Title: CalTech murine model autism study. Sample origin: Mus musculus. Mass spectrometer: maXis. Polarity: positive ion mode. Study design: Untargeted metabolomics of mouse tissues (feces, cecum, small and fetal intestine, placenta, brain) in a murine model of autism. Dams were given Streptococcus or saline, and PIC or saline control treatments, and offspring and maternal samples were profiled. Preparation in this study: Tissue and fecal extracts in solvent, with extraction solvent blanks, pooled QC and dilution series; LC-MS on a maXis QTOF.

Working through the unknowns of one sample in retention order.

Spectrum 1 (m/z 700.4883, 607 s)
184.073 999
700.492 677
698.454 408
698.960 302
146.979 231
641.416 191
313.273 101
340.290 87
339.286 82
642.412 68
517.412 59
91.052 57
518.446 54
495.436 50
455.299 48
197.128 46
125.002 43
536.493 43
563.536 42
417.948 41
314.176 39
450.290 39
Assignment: C38H71NO8P+; most likely C38H70NO8P as [M+H]+. No structure assigned. (p = 0.76).
Peaks: 184.073 C5H15NO4P+ | 313.273 C19H37O3+ | 339.286 C21H39O3+ | 495.436 C31H59O4+ | 563.536 C37H71O3+ | 641.416 C35H62O8P+ (C3H9N lost) | 642.412 C34H61NO8P+ (C4H10 lost) | 700.492 C38H71NO8P+ (precursor)

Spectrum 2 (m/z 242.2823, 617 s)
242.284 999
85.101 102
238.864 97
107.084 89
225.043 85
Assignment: Best ion formula, uncertain: C16H36N+.

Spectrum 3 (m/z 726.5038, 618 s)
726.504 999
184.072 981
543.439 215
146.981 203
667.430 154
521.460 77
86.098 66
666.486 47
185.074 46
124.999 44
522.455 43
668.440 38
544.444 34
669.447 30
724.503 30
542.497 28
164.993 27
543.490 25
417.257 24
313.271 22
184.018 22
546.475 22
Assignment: Likely the lipid PC 32:4 (C40H72NO8P, [M+H]+). This scan alone may not settle the call. (p = 0.74).
Peaks: 124.999 C2H6O4P+ | 184.072 C5H15NO4P+ | 543.439 C35H59O4+ | 666.486 C38H69NO6P+ (C2H4O2 lost) | 667.430 C37H64O8P+ (C3H9N lost) | 726.504 C40H73NO8P+ (precursor)

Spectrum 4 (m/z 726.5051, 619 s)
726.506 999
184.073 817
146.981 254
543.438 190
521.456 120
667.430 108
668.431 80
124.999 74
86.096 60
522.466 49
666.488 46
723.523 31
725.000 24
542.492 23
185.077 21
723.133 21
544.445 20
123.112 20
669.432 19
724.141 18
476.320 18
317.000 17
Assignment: Best ion formula, uncertain: C40H73NO8P+. Likely class: Glycerophospholipids. This scan alone may not settle the call. (p = 0.83).
Peaks: 86.096 C5H12N+ | 124.999 C2H6O4P+ | 184.073 C5H15NO4P+ | 521.456 C33H61O4+ | 543.438 C35H59O4+ | 667.430 C37H64O8P+ (C3H9N lost) | 668.431 C36H63NO8P+ (C4H10 lost) | 726.506 C40H73NO8P+ (precursor)

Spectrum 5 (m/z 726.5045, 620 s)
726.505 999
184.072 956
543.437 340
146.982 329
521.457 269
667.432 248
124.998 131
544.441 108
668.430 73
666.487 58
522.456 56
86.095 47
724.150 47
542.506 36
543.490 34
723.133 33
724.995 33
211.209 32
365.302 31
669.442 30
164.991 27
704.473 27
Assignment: Best ion formula, uncertain: C40H73NO8P+. Likely class: Glycerophospholipids. This scan alone may not settle the call. (p = 0.85).
Peaks: 86.095 C5H12N+ | 184.072 C5H15NO4P+ | 543.437 C35H59O4+ | 666.487 C38H69NO6P+ (C2H4O2 lost) | 667.432 C37H64O8P+ (C3H9N lost) | 668.430 C36H63NO8P+ (C4H10 lost) | 726.505 C40H73NO8P+ (precursor)

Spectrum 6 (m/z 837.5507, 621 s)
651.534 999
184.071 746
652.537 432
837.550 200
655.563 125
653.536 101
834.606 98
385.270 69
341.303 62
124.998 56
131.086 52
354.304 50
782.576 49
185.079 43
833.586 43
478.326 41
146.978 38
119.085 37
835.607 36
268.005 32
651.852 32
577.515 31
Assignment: Best ion formula, uncertain: C46H79NO10P+. What was isolated is the M+1 isotope of that ion. (p = 0.79)

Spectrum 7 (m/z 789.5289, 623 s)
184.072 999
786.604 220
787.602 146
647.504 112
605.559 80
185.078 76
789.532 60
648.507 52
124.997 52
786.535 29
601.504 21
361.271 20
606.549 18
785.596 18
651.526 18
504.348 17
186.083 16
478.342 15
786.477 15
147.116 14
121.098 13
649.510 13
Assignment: Best ion formula, uncertain: C45H75NO8P+. What was isolated is the M+1 isotope of that ion. (p = 0.73)

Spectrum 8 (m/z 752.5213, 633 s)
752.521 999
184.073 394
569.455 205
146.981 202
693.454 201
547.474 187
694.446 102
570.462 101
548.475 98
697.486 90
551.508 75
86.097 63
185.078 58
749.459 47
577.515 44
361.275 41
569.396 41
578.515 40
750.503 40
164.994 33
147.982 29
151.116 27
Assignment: Best ion formula, uncertain: C42H75NO8P+. (p = 0.50).
Peaks: 86.097 C5H12N+ | 164.994 C4H6O5P+ | 184.073 C5H15NO4P+ | 548.475 C31H67NO4P+ | 551.508 C38H65NO+• | 569.396 C32H58O6P+ | 577.515 C37H69O4+ | 578.515 C36H68NO4+ | 694.446 C38H65NO8P+ (C4H10 lost) | 752.521 C42H75NO8P+ (precursor)

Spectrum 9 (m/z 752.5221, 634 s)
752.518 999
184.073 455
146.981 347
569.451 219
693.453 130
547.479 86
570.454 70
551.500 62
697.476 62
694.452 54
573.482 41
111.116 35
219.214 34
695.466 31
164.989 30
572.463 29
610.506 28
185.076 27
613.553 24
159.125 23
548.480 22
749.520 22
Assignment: Best ion formula, uncertain: C42H75NO8P+. (p = 0.50).
Peaks: 111.116 C8H15+ | 184.073 C5H15NO4P+ | 551.500 C35H67O4+ | 573.482 C37H65O4+ | 613.553 C41H73O3+ | 694.452 C39H67O8P+• | 697.476 C39H70O8P+ (C3H5N lost) | 752.518 C42H75NO8P+ (precursor)

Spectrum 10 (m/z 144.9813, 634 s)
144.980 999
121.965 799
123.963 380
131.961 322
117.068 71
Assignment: Reads as inorganic or metal-containing ion. (p = 0.80)

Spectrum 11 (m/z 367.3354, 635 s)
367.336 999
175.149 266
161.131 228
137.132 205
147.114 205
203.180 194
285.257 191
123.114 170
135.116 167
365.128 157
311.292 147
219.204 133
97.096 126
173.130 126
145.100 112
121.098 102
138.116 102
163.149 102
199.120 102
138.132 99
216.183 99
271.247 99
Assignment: Composition C27H43+; not identified further.

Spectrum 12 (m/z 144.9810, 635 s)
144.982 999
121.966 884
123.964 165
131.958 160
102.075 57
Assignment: Reads as inorganic or metal-containing ion. (p = 0.80)

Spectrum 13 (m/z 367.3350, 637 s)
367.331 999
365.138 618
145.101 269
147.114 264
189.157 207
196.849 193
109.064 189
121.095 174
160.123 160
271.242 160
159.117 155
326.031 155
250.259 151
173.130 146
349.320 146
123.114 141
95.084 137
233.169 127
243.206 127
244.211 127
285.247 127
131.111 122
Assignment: Low-mass fragments fit 159.117 C12H15+, 145.101 C11H13+. Formula: undetermined. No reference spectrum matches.

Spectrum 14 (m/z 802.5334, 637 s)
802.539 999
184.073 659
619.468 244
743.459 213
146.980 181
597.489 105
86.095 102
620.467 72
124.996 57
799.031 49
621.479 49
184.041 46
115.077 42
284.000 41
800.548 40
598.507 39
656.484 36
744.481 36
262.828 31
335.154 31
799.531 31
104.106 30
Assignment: Best ion formula, uncertain: C44H78NNaO8P+. Likely class: Glycerophospholipids. (p = 0.74).
Peaks: 86.095 C5H12N+ | 104.106 C5H14NO+ | 743.459 C41H69NaO8P+ (C3H9N lost) | 802.539 C44H78NNaO8P+ (precursor)

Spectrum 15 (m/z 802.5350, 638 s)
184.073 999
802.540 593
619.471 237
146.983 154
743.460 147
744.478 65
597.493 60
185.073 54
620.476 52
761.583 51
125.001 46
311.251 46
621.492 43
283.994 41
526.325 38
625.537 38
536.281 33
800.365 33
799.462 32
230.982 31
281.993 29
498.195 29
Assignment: C46H77NO8P+; most likely C46H76NO8P as [M+H]+. No structure assigned. Likely class: Glycerophospholipids. (p = 0.74).
Peaks: 146.983 C4H4O4P+ | 184.073 C5H15NO4P+ | 283.994 C10H7NO7P+ | 743.460 C43H68O8P+ (C3H9N lost) | 802.540 C46H77NO8P+ (precursor)

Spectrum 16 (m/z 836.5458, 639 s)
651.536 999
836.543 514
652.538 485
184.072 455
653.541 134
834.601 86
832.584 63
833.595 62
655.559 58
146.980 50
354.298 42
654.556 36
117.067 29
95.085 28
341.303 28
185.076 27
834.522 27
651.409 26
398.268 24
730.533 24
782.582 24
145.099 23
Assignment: Composition C46H79NO10P+; not identified further.

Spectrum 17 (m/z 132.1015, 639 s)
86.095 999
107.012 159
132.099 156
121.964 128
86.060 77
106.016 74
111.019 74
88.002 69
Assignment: C6H14NO2+; most likely C6H13NO2 as [M+H]+. No structure assigned. Likely class: Carboxylic acids and derivatives. This scan alone may not settle the call. (p = 0.92).
Ranked candidates for C6H13NO2 [M+H]+: Leucine, CC(C)CC(N)C(=O)O: 0.31 | Isoleucine, CCC(C)C(N)C(=O)O: 0.12 | something else: 0.57
Peaks: 86.060 C4H8NO+ (C2H6O lost) | 86.095 C5H12N+ (CH2O2 lost)

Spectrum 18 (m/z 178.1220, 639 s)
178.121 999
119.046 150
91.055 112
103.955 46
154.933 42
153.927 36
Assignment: Composition C11H16NO+; not identified further.

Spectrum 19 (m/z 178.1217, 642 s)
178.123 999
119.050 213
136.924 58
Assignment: Composition C11H16NO+; not identified further. This scan alone may not settle the call. (p = 0.94).
Ranked candidates for C11H16NO [M]+: trimethyl(phenacyl)azanium, C[N+](C)(C)CC(=O)c1ccccc1: 0.23 | (2-formylphenyl)methyl-trimethylazanium, C[N+](C)(C)Cc1ccccc1C=O: 0.14 | [(E)-2-(4-hydroxyphenyl)ethenyl]-trimethylazanium, C[N+](C)(C)C=Cc1ccc(O)cc1: 0.10 | trimethyl-(4-methylbenzoyl)azanium, Cc1ccc(C(=O)[N+](C)(C)C)cc1: 0.04 | something else: 0.49
Peaks: 119.050 C8H7O+ (C3H9N lost) | 178.123 C11H16NO+ (precursor)

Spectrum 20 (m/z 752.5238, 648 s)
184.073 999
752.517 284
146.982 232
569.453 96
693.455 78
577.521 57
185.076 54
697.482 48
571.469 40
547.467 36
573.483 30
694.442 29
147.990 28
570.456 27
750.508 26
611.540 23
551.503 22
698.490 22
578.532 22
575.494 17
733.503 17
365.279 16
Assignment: Best ion formula, uncertain: C40H76NNaO8P+. (p = 0.53).
Peaks: 146.982 C2H5NaO4P+ | 697.482 C39H70O8P+ (CH6NNa lost) | 752.517 C40H76NNaO8P+ (precursor)

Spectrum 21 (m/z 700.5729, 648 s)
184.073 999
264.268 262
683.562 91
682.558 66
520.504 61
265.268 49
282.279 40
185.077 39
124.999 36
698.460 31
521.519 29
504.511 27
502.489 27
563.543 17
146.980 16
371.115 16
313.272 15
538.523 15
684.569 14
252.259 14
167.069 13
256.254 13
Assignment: Formula: undetermined. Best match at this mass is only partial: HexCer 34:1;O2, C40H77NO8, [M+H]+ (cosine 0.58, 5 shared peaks).

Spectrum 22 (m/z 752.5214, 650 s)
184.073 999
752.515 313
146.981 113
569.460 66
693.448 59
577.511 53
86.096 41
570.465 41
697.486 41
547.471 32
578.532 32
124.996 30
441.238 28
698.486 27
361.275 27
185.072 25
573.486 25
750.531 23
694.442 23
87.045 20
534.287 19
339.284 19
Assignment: Best ion formula, uncertain: C42H75NO8P+. (p = 0.50).
Peaks: 86.096 C5H12N+ | 184.073 C5H15NO4P+ | 693.448 C39H66O8P+ (C3H9N lost) | 752.515 C42H75NO8P+ (precursor)
